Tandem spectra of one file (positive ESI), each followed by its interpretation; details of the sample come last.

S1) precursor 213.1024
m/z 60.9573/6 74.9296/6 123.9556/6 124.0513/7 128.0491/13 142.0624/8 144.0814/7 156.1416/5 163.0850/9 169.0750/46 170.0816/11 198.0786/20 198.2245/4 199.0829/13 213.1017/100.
Composition C13H13N2O+; not identified further. Elutes at 16.3 min.

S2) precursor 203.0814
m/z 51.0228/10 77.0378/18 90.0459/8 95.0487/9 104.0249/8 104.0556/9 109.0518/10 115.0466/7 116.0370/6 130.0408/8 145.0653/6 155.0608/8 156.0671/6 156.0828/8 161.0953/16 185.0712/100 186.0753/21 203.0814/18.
Likely formula C11H10N2O2 ([M+H]+, ion C11H11N2O2+). Elutes at 16.3 min.
Structure candidates for C11H10N2O2 [M+H]+, most likely first: 39% Vasicinone, O=c1c2ccccc2nc2n1CCC2O | 4% 2-(4-methyl-5-oxo-4H-pyrazol-1-yl)benzaldehyde, CC1C=NN(c2ccccc2C=O)C1=O | 4% 4-imino-6-methylquinolizine-3-carboxylic acid, Cc1cccc2ccc(C(=O)O)c(=N)n12 | 53% none of these
Assigned peaks: 51.0228 C4H3+ | 77.0378 C6H5+ | 95.0487 C6H7O+ | 145.0653 C10H9O+ loss of CH2N2O | 155.0608 C10H7N2+ loss of CH4O2 | 185.0712 C11H9N2O+ loss of H2O | 203.0814 C11H11N2O2+ (precursor)

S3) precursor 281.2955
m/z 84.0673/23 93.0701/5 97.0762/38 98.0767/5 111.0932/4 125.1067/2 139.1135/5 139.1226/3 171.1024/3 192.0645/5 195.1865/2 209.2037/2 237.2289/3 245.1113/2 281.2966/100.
By mass alone: 139.1226 C8H15N2+, 97.0762 C5H9N2+. Elutes at 16.0 min.

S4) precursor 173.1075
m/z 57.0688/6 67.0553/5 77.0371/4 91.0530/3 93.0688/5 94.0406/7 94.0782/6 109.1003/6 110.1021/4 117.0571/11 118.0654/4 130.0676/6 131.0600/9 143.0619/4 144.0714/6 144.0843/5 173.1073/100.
Ion formula probably C11H13N2+. Elutes at 16.0 min.

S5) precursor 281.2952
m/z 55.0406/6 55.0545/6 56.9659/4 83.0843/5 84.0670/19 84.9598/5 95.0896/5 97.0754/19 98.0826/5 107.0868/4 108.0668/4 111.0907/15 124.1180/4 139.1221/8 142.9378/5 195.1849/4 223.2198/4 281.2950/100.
Composition C18H37N2+; not identified further. A better scan would help confirm this. Elutes at 15.9 min.

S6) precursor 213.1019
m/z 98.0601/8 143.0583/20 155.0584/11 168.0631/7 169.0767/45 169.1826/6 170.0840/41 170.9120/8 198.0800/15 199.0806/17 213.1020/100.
[M+H]+ of C13H12N2O; a weak lead is Harmine, COc1ccc2c(c1)[nH]c1c(C)nccc12 or something close to it. A better scan would help confirm this. Elutes at 16.1 min.
Structure candidates for C13H12N2O [M+H]+, most likely first: 39% Harmine, COc1ccc2c(c1)[nH]c1c(C)nccc12 | 15% 7-methoxy-1-methyl-2H-pyrido[3,4-b]indole, COc1ccc2c3cc[nH]c(C)c-3nc2c1 | 8% 6-Methoxyharman, COc1ccc2[nH]c3c(C)nccc3c2c1 | 38% none of these
Assigned peaks: 98.0601 C5H8NO+ | 169.0767 C11H9N2+ loss of C2H4O | 170.0840 C11H10N2+• | 213.1020 C13H13N2O+ (precursor)

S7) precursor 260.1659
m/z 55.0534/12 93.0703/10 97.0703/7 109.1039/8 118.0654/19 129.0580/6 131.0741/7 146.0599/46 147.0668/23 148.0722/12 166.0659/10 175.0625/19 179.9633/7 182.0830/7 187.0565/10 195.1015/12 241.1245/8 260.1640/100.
By mass alone: 118.0654 C8H8N+, 93.0703 C7H9+. Elutes at 15.9 min.

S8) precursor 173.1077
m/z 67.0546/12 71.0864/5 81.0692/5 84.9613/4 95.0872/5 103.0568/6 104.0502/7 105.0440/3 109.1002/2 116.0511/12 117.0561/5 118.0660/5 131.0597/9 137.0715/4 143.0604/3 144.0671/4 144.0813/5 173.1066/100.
Composition C11H13N2+; not identified further. A better scan would help confirm this. Elutes at 16.3 min.
Assigned peaks: 67.0546 C5H7+ | 81.0692 C6H9+ loss of C5H4N2 | 104.0502 C7H6N+ loss of C4H7N | 105.0440 C6H5N2+ loss of C5H8 | 118.0660 C8H8N+ loss of C3H5N | 131.0597 C8H7N2+ loss of C3H6 | 143.0604 C9H7N2+ loss of C2H6 | 144.0813 C10H10N+ loss of CH3N | 173.1066 C11H13N2+ (precursor)

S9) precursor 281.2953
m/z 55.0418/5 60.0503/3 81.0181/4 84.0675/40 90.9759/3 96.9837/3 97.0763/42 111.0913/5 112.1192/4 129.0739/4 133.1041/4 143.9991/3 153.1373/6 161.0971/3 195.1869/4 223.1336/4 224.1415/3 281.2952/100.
By mass alone: 111.0913 C6H11N2+, 97.0763 C5H9N2+. Elutes at 16.0 min.

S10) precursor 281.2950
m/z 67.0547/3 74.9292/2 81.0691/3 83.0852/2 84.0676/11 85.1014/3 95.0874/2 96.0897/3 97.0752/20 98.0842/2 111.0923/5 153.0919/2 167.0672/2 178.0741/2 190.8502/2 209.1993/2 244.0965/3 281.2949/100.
Likely formula C18H36N2 ([M+H]+, ion C18H37N2+). A better scan would help confirm this. Elutes at 15.9 min.
Structure candidates for C18H36N2 [M+H]+, most likely first: 43% 2-pentadecyl-4,5-dihydro-1H-imidazole, CCCCCCCCCCCCCCCC1=NCCN1 | 57% none of these
Assigned peaks: 67.0547 C5H7+ | 81.0691 C6H9+ | 83.0852 C6H11+ | 85.1014 C6H13+ | 97.0752 C5H9N2+ | 111.0923 C6H11N2+ | 281.2949 C18H37N2+ (precursor)

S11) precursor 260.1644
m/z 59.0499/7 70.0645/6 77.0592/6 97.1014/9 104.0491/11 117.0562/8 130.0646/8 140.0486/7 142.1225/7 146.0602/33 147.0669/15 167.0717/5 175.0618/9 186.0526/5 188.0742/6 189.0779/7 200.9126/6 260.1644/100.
Tentatively 2-heptyl-3-hydroxy-4(1H)-Quinolone, CCCCCCCc1nc2ccccc2c(O)c1O (C16H21NO2, [M+H]+). Elutes at 15.9 min.
Structure candidates for C16H21NO2 [M+H]+, most likely first: 52% 2-heptyl-3-hydroxy-4(1H)-Quinolone, CCCCCCCc1nc2ccccc2c(O)c1O | 48% none of these
Assigned peaks: 59.0499 C3H7O+ | 70.0645 C4H8N+ | 77.0592 C3H9O2+ | 97.1014 C7H13+ | 104.0491 C7H6N+ | 130.0646 C9H8N+ | 140.0486 C10H6N+ | 142.1225 C8H16NO+ | 146.0602 C9H8NO+ | 189.0779 C11H11NO2+• | 260.1644 C16H22NO2+ (precursor)

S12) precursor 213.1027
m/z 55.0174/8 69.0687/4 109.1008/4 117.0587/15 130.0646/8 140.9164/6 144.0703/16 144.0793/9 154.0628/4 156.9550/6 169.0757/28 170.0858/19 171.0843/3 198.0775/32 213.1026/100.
Composition C13H13N2O+; not identified further. A better scan would help confirm this. Elutes at 16.0 min.

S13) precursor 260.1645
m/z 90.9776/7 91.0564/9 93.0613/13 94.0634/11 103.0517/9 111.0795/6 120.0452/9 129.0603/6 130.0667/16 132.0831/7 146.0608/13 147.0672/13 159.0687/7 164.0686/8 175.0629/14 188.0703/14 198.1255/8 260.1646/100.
Composition C16H22NO2+; not identified further. Elutes at 16.1 min.

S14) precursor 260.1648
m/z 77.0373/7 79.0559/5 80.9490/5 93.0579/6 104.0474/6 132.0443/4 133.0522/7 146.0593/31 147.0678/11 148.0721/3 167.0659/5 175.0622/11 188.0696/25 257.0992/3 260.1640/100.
Likely formula C16H21NO2 ([M+H]+, ion C16H22NO2+). A better scan would help confirm this. Elutes at 15.9 min.
Structure candidates for C16H21NO2 [M+H]+, most likely first: 15% 2-heptyl-3-hydroxy-4(1H)-Quinolone, CCCCCCCc1nc2ccccc2c(O)c1O | 85% none of these
Assigned peaks: 93.0579 C6H7N+• | 132.0443 C8H6NO+ | 133.0522 C8H7NO+• | 146.0593 C9H8NO+ | 147.0678 C9H9NO+• | 175.0622 C10H9NO2+• | 260.1640 C16H22NO2+ (precursor)

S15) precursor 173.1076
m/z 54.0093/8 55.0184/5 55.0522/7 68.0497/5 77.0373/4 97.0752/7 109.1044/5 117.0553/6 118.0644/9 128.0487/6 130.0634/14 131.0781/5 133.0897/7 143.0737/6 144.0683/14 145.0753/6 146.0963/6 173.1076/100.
Ion formula probably C11H13N2+. Elutes at 16.0 min.

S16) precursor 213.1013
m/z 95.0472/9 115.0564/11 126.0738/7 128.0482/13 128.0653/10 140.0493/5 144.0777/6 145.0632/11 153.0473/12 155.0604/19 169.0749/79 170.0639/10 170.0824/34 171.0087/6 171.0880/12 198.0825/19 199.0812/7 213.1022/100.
Composition C13H13N2O+; not identified further. A better scan would help confirm this. Elutes at 16.2 min.

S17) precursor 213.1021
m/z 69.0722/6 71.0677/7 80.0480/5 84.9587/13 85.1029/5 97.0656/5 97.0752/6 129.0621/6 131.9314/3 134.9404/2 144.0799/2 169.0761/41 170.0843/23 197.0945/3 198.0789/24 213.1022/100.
Likely formula C13H12N2O ([M+H]+, ion C13H13N2O+). A better scan would help confirm this. Elutes at 15.9 min.
Structure candidates for C13H12N2O [M+H]+, most likely first: 12% 3,3-dipyridin-2-ylpropanal, O=CCC(c1ccccn1)c1ccccn1 | 8% Harmine, COc1ccc2c(c1)[nH]c1c(C)nccc12 | 6% 6-Methoxyharman, COc1ccc2[nH]c3c(C)nccc3c2c1 | 74% none of these
Assigned peaks: 97.0656 C6H9O+ | 97.0752 C5H9N2+ | 144.0799 C10H10N+ loss of C3H3NO | 169.0761 C11H9N2+ loss of C2H4O | 170.0843 C11H10N2+• | 198.0789 C12H10N2O+• | 213.1022 C13H13N2O+ (precursor)

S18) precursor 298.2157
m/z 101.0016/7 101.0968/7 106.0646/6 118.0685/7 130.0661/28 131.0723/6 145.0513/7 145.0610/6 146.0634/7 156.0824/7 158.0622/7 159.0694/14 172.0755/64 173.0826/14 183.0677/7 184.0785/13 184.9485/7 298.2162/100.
Likely formula C20H27NO ([M+H]+, ion C20H28NO+). Elutes at 15.9 min.
Assigned peaks: 101.0968 C6H13O+ | 106.0646 C7H8N+ | 130.0661 C9H8N+ | 145.0513 C9H7NO+• | 172.0755 C11H10NO+ | 173.0826 C11H11NO+• | 298.2162 C20H28NO+ (precursor)

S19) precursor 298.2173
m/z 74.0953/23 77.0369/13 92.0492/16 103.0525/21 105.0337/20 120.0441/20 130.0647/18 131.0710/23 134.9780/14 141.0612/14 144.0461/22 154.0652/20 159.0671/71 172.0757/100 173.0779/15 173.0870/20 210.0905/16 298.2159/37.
Ion formula probably C20H28NO+. Elutes at 15.9 min.
Assigned peaks: 92.0492 C6H6N+ | 105.0337 C7H5O+ | 120.0441 C7H6NO+ | 130.0647 C9H8N+ | 154.0652 C11H8N+ | 159.0671 C10H9NO+• | 172.0757 C11H10NO+ | 298.2159 C20H28NO+ (precursor)

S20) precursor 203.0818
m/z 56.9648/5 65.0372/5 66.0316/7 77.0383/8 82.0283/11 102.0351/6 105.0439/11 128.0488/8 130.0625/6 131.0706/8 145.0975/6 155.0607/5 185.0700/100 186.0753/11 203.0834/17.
Composition C11H11N2O2+; not identified further. A better scan would help confirm this. Elutes at 16.1 min.

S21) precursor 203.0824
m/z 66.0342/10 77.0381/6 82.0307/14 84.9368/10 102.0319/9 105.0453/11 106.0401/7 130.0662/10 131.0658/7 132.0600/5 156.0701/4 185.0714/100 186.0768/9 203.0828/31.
Likely Vasicinone, O=c1c2ccccc2nc2n1CCC2O (C11H10N2O2, [M+H]+). A better scan would help confirm this. Elutes at 16.1 min.
Structure candidates for C11H10N2O2 [M+H]+, most likely first: 80% Vasicinone, O=c1c2ccccc2nc2n1CCC2O | 20% none of these
Assigned peaks: 66.0342 C4H4N+ | 77.0381 C6H5+ phenyl | 105.0453 C6H5N2+ loss of C5H6O2 | 185.0714 C11H9N2O+ loss of H2O | 203.0828 C11H11N2O2+ (precursor)

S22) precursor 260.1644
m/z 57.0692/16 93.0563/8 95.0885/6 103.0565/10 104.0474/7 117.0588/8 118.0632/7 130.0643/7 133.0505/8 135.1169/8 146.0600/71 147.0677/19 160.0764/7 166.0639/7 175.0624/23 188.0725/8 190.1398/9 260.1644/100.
Likely 2-heptyl-3-hydroxy-4(1H)-Quinolone, CCCCCCCc1nc2ccccc2c(O)c1O (C16H21NO2, [M+H]+). A better scan would help confirm this. Elutes at 15.9 min.
Structure candidates for C16H21NO2 [M+H]+, most likely first: 76% 2-heptyl-3-hydroxy-4(1H)-Quinolone, CCCCCCCc1nc2ccccc2c(O)c1O | 24% none of these
Assigned peaks: 57.0692 C4H9+ | 130.0643 C9H8N+ | 135.1169 C10H15+ | 146.0600 C9H8NO+ | 147.0677 C9H9NO+• | 160.0764 C10H10NO+ | 175.0624 C10H9NO2+• | 260.1644 C16H22NO2+ (precursor)

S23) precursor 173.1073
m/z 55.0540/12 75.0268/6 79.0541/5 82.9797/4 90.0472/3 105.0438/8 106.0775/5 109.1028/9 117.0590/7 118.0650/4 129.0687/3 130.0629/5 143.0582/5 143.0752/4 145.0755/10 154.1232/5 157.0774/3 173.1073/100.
Composition C11H13N2+; not identified further. Elutes at 16.3 min.

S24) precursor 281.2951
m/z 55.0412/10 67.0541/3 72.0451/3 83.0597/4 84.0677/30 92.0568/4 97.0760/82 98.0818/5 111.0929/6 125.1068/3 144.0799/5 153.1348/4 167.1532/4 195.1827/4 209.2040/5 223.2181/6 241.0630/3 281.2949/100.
Formula candidates: C18H37N2+ (score 0.45, explains 45%). By mass alone: 97.0760 C5H9N2+. Elutes at 16.0 min.

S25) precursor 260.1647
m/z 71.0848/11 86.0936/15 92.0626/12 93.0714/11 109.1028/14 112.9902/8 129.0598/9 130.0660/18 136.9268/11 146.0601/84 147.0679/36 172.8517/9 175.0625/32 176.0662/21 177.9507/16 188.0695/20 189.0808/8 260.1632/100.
[M+H]+ of C16H21NO2; a weak lead is 2-heptyl-3-hydroxy-4(1H)-Quinolone, CCCCCCCc1nc2ccccc2c(O)c1O or something close to it. A better scan would help confirm this. Elutes at 16.2 min.
Structure candidates for C16H21NO2 [M+H]+, most likely first: 47% 2-heptyl-3-hydroxy-4(1H)-Quinolone, CCCCCCCc1nc2ccccc2c(O)c1O | 53% none of these
Assigned peaks: 71.0848 C5H11+ | 92.0626 C7H8+• | 130.0660 C9H8N+ | 146.0601 C9H8NO+ | 147.0679 C9H9NO+• | 175.0625 C10H9NO2+• | 260.1632 C16H22NO2+ (precursor)

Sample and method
Species: Pseudomonas aeruginosa
Instrument: timsTOF Pro
Preparation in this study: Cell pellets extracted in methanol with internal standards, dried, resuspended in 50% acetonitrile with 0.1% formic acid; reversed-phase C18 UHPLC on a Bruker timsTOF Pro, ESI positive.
Sample metadata: extract: methanol; time: grown to OD600 about 2; strain: isolate MHH17546; medium: LB medium; method: reversed-phase C18 LC-MS, ESI positive, timsTOF Pro; material: bacterial cell pellet
Data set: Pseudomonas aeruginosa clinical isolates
